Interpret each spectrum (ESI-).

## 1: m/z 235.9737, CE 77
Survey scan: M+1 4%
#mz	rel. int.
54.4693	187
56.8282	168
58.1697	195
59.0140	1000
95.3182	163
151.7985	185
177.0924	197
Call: Reads as inorganic or metal-containing ion. This scan alone may not settle the call. (p = 0.78). Observed at 639 s.

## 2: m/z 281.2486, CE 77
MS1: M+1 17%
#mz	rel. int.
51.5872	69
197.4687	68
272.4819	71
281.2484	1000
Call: The ion is C18H33O2-. This scan alone may not settle the call. Observed at 639 s.

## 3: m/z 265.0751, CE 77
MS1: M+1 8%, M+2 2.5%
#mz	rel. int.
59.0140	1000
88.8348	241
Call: Likely formula C10H18O6S ([M-H]-, ion C10H17O6S-). This scan alone may not settle the call. (p = 0.73). Observed at 639 s.
Peaks:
- m/z 59.0140 C2H3O2-

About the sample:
Species: Escherichia coli
MS platform: Thermo Orbitrap Exploris 240
Strain: clinical isolate
Treatment: untreated growth control
Material: bacterial cell pellet
Time: 2 h
This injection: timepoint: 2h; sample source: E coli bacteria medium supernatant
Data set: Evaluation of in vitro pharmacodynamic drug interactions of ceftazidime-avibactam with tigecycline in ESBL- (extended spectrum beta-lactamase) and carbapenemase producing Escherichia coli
